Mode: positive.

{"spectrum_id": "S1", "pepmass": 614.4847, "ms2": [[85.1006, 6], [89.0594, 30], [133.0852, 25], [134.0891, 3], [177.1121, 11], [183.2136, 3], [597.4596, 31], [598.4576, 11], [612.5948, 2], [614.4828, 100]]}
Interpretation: Losses from the precursor: NH3 to 597.4596. Tentatively CCCCCCCCCCCCCOCCOCCOCCOCCOCCOCCOCCOCCOCCO or a related isomer (C31H64O10, [M+NH4]+). Class: Organooxygen compounds. Estimated probability 0.51. Elutes at 7.0 min.
Ranked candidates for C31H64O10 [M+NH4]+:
0.37 CCCCCCCCCCCCCOCCOCCOCCOCCOCCOCCOCCOCCOCCO
0.06 CC(C)CCCCCCCCCCOCCOCCOCCOCCOCCOCCOCCOCCOCCO
0.04 CCCCCCCCCCC(C)COCCOCCOCCOCCOCCOCCOCCOCCOCCO
0.53 other

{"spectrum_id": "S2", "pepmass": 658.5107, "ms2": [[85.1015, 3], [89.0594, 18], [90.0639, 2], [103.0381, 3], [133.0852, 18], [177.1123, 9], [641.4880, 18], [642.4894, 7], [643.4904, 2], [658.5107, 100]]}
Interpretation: Ion formula C33H72NO11+; adduct and structure open. Class: Organooxygen compounds. Estimated probability 0.99. Elutes at 7.0 min.

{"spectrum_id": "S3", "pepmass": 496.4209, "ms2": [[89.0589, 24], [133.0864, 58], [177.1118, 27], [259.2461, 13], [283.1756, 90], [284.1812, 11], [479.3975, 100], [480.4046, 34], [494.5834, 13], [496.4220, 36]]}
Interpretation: Tentative composition C26H58NO7+. A better scan would help confirm this. Estimated probability 0.73. Elutes at 7.3 min.
Ranked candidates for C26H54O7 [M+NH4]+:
0.24 3,6,9,12,15,18-Hexaoxadotriacontan-1-ol, CCCCCCCCCCCCCCOCCOCCOCCOCCOCCOCCO
0.76 other

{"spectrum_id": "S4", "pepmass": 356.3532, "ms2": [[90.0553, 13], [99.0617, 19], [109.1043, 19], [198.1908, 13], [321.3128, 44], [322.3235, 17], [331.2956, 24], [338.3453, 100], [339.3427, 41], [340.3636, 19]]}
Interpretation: Ion C22H46NO2+, likely [M+H]+ of C22H45NO2; structure open. Elutes at 7.2 min.

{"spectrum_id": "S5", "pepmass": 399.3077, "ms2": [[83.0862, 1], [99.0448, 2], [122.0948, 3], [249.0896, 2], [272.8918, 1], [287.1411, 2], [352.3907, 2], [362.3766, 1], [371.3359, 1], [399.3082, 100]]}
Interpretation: Tentative composition C21H44NaO5+. Another ion of the same compound would help confirm this. Elutes at 7.0 min.

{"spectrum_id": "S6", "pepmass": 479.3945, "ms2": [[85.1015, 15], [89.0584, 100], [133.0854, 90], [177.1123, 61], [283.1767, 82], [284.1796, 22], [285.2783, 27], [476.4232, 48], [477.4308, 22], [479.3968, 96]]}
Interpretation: Tentative composition C26H55O7+. A better scan would help confirm this. Elutes at 7.3 min.

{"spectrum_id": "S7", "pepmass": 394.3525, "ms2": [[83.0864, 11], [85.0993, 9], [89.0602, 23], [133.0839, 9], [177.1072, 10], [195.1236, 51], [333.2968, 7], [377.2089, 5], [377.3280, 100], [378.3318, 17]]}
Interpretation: Ion formula C21H48NO5+; adduct and structure open. A better scan would help confirm this. Elutes at 7.1 min.

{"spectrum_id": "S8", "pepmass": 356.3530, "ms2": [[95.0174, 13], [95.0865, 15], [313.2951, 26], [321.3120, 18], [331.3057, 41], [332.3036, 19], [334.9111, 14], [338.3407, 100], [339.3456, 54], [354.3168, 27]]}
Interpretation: Losses from the precursor: H2O to 338.3407. Ion formula C22H46NO2+; adduct and structure open. Elutes at 7.2 min.

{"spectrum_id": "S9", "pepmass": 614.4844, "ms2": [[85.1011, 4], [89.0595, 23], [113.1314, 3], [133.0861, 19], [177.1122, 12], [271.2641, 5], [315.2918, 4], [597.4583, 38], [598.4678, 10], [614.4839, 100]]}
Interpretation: Losses from the precursor: NH3 to 597.4583. Tentatively CCCCCCCCCCCCCOCCOCCOCCOCCOCCOCCOCCOCCOCCO or a related isomer (C31H64O10, [M+NH4]+). Class: Organooxygen compounds. Estimated probability 0.51. Elutes at 7.0 min.
Ranked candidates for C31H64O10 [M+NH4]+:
0.37 CCCCCCCCCCCCCOCCOCCOCCOCCOCCOCCOCCOCCOCCO
0.06 CC(C)CCCCCCCCCCOCCOCCOCCOCCOCCOCCOCCOCCOCCO
0.04 CCCCCCCCCCC(C)COCCOCCOCCOCCOCCOCCOCCOCCOCCO
0.53 other

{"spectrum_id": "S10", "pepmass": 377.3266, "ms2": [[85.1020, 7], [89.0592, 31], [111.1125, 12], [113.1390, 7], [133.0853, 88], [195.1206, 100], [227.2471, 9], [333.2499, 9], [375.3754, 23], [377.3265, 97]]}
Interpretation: Ion formula C21H45O5+; adduct and structure open. A better scan would help confirm this. Elutes at 7.1 min.

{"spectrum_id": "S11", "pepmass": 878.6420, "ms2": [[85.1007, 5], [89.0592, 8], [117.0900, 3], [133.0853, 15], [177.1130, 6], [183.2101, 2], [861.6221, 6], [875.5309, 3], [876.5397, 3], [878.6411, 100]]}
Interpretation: Tentative composition C43H92NO16+. A better scan would help confirm this. Estimated probability 0.73. Elutes at 6.9 min.
Ranked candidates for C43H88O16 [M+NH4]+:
0.30 CCCCCCCCCCCCCOCCOCCOCCOCCOCCOCCOCCOCCOCCOCCOCCOCCOCCOCCOCCO
0.70 other

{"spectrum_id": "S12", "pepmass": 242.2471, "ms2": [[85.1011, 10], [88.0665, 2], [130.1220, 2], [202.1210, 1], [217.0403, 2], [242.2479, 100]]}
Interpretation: Ion C15H32NO+, likely [M+H]+ of C15H31NO; structure open. Estimated probability 0.78. Elutes at 7.1 min.
Ranked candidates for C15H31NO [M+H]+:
0.28 N-tridecylacetamide, CCCCCCCCCCCCCNC(C)=O
0.05 2,4-dimethyl-N-(2,4,4-trimethylpentan-2-yl)pentanamide, CC(C)CC(C)C(=O)NC(C)(C)CC(C)(C)C
0.67 other

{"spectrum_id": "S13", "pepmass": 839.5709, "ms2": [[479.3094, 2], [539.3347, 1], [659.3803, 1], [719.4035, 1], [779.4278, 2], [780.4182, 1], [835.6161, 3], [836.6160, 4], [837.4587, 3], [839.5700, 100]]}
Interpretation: Tentative composition C41H84NaO15+. Another ion of the same compound would help confirm this. Elutes at 6.9 min.

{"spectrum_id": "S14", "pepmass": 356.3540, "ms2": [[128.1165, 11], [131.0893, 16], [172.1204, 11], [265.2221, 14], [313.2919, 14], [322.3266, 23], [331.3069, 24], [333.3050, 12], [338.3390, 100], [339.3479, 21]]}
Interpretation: Tentative composition C22H46NO2+. Elutes at 7.2 min.

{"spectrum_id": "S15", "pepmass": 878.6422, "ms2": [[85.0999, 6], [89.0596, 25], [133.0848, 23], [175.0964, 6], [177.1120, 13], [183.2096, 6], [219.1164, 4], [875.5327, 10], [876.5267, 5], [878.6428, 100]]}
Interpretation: Tentative composition C43H92NO16+. Estimated probability 0.58. Elutes at 6.9 min.
Ranked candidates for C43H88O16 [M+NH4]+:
0.29 CCCCCCCCCCCCCOCCOCCOCCOCCOCCOCCOCCOCCOCCOCCOCCOCCOCCOCCOCCO
0.71 other

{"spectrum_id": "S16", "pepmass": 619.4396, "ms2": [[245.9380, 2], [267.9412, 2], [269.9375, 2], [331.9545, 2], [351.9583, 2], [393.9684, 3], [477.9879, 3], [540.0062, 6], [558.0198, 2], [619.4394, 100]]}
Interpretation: Tentative composition C31H64NaO10+. Another ion of the same compound would help confirm this. Elutes at 7.0 min.

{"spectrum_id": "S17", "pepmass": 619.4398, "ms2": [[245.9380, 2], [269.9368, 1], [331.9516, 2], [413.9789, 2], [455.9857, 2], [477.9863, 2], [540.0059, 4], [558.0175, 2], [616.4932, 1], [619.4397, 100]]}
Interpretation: Ion formula C31H64NaO10+; adduct and structure open. Another ion of the same compound would help confirm this. Elutes at 7.0 min.

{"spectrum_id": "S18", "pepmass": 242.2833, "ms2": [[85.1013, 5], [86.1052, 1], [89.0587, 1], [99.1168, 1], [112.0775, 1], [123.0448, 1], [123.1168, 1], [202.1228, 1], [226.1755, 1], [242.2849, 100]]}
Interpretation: Ion formula C16H36N+; adduct and structure open. Elutes at 7.1 min.

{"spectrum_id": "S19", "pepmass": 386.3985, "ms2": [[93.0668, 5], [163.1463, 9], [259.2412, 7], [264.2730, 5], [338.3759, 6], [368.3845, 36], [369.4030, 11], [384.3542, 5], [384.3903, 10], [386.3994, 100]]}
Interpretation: Tentative composition C24H52NO2+. Elutes at 7.3 min.

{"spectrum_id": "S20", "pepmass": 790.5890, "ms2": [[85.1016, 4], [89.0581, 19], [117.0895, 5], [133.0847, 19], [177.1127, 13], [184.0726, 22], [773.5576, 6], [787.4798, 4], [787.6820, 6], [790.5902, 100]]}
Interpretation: Losses from the precursor: NH3 to 773.5576. By mass alone: 85.1016 C6H13+. Elutes at 6.9 min.

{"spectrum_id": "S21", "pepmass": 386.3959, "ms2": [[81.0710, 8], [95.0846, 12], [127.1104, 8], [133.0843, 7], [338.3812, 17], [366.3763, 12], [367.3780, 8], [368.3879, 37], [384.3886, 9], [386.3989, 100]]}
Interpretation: By mass alone: 95.0846 C7H11+. Elutes at 7.1 min.

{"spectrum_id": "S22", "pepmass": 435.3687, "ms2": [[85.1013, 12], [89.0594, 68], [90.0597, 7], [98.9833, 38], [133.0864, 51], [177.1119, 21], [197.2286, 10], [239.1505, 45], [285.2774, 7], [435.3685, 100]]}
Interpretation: Ion C24H51O6+, likely [M+H]+ of C24H50O6; structure open. A better scan would help confirm this. Estimated probability 0.89. Elutes at 7.4 min.
Ranked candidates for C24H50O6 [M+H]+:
0.31 CCCCCCCCCCCCCCOCCOCCOCCOCCOCCO
0.09 CCCCCCCCOCCOCCOCCOCCOCCOCCCCCC
0.03 CCCCCCCCCCOCCOCCOCCOCCOCCOCCCC
0.57 other

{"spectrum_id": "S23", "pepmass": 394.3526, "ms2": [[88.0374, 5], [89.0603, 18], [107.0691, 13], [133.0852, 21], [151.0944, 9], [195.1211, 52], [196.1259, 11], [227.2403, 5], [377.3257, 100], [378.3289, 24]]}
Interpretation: Losses from the precursor: NH3 to 377.3257. Ion C21H48NO5+, likely [M+NH4]+ of C21H44O5; structure open. Class: Organooxygen compounds. Estimated probability 0.89. Elutes at 7.1 min.
Ranked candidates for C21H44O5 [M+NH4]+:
0.25 2-[2-[2-(2-tridecoxyethoxy)ethoxy]ethoxy]ethanol, CCCCCCCCCCCCCOCCOCCOCCOCCO
0.03 2-[2-[2-[2-(11-methyldodecoxy)ethoxy]ethoxy]ethoxy]ethanol, CC(C)CCCCCCCCCCOCCOCCOCCOCCO
0.72 other

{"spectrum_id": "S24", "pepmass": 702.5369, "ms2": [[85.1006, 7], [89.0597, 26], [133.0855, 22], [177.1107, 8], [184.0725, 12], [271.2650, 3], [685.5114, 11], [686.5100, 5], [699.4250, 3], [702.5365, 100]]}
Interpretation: Losses from the precursor: NH3 to 685.5114. By mass alone: 89.0597 C4H9O2+, 85.1006 C6H13+. Elutes at 6.9 min.

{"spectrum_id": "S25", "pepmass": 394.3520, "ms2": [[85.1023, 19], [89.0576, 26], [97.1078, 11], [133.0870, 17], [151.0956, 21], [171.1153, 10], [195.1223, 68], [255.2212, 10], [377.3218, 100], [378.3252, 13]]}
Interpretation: Ion formula C21H48NO5+; adduct and structure open. A better scan would help confirm this. Elutes at 7.0 min.

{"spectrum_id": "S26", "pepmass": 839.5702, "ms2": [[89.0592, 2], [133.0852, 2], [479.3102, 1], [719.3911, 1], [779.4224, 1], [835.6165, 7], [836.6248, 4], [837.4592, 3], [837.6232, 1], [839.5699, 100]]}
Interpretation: Tentative composition C41H84NaO15+. Another ion of the same compound would help confirm this. Elutes at 6.9 min.

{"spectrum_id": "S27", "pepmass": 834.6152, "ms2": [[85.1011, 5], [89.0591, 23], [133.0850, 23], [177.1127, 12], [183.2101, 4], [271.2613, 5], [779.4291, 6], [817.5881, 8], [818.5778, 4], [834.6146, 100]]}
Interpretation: Losses from the precursor: NH3 to 817.5881. Tentative composition C41H88NO15+. Estimated probability 0.68. Elutes at 6.9 min.
Ranked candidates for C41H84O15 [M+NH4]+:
0.32 CCCCCCCCCCCCCOCCOCCOCCOCCOCCOCCOCCOCCOCCOCCOCCOCCOCCOCCO
0.05 CC(C)CCCCCCCCCCOCCOCCOCCOCCOCCOCCOCCOCCOCCOCCOCCOCCOCCOCCO
0.63 other

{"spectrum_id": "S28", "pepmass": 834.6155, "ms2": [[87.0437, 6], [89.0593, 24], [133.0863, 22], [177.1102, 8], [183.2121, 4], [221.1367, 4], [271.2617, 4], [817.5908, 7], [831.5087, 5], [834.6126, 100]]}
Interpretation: Losses from the precursor: NH3 to 817.5908. Tentative composition C41H88NO15+. Estimated probability 0.68. Elutes at 6.9 min.
Ranked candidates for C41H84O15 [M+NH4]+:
0.32 CCCCCCCCCCCCCOCCOCCOCCOCCOCCOCCOCCOCCOCCOCCOCCOCCOCCOCCO
0.05 CC(C)CCCCCCCCCCOCCOCCOCCOCCOCCOCCOCCOCCOCCOCCOCCOCCOCCOCCO
0.63 other

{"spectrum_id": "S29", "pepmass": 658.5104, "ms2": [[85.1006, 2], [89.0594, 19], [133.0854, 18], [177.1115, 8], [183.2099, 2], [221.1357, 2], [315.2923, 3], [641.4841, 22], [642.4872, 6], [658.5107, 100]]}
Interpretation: Losses from the precursor: NH3 to 641.4841. Tentatively C13-Alcohol-10-ethoxylate, CCCCCCCCCCCCCOCCOCCOCCOCCOCCOCCOCCOCCOCCOCCO or a related isomer (C33H68O11, [M+NH4]+). Estimated probability 0.52. Elutes at 7.0 min.
Ranked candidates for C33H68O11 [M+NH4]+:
0.40 C13-Alcohol-10-ethoxylate, CCCCCCCCCCCCCOCCOCCOCCOCCOCCOCCOCCOCCOCCOCCO
0.07 CC(C)CCCCCCCCCCOCCOCCOCCOCCOCCOCCOCCOCCOCCOCCO
0.53 other

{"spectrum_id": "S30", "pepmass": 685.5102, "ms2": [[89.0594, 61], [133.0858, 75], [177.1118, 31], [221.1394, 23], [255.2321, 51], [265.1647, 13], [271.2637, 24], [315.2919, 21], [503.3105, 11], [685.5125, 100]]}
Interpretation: Ion C35H73O12+, likely [M+H]+ of C35H72O12; structure open. Class: Organooxygen compounds. Estimated probability 0.79. Elutes at 6.9 min.
Ranked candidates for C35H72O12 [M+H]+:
0.32 CCCCCCCCCCCCCOCCOCCOCCOCCOCCOCCOCCOCCOCCOCCOCCO
0.68 other

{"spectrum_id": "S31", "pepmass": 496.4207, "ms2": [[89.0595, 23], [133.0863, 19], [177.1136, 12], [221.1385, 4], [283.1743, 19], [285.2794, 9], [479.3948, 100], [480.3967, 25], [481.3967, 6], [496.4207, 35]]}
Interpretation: Losses from the precursor: NH3 to 479.3948. Tentatively 3,6,9,12,15,18-Hexaoxadotriacontan-1-ol, CCCCCCCCCCCCCCOCCOCCOCCOCCOCCOCCO or a related isomer (C26H54O7, [M+NH4]+). Class: Organooxygen compounds. Estimated probability 0.67. Elutes at 7.3 min.
Ranked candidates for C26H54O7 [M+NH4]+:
0.67 3,6,9,12,15,18-Hexaoxadotriacontan-1-ol, CCCCCCCCCCCCCCOCCOCCOCCOCCOCCOCCO
0.33 other

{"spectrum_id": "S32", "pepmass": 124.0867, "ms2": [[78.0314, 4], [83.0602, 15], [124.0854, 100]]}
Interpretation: Ion formula C6H10N3+; adduct and structure open. A better scan would help confirm this. Estimated probability 0.98. Elutes at 7.3 min.

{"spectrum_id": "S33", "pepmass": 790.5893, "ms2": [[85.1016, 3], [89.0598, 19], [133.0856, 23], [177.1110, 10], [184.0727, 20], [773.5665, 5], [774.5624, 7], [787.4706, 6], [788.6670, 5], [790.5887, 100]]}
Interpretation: By mass alone: 89.0598 C4H9O2+, 85.1016 C6H13+. Elutes at 6.9 min.

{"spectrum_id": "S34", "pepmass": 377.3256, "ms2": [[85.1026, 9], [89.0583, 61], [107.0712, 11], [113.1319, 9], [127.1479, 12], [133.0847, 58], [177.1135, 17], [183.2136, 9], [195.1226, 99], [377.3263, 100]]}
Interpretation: Tentatively 2-[2-[2-(2-tridecoxyethoxy)ethoxy]ethoxy]ethanol, CCCCCCCCCCCCCOCCOCCOCCOCCO or a related isomer (C21H44O5, [M+H]+). Class: Organooxygen compounds. A better scan would help confirm this. Estimated probability 0.52. Elutes at 7.1 min.
Ranked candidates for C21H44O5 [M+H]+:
0.52 2-[2-[2-(2-tridecoxyethoxy)ethoxy]ethoxy]ethanol, CCCCCCCCCCCCCOCCOCCOCCOCCO
0.48 other

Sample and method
Organism or sample type: Homo sapiens
Mass spectrometer: maXis
Study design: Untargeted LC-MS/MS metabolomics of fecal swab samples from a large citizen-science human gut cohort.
Material: feces
Extract: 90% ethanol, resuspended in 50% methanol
Clinical group: unhealthy (not otherwise specified)
Title: AmericanGut3K dataset
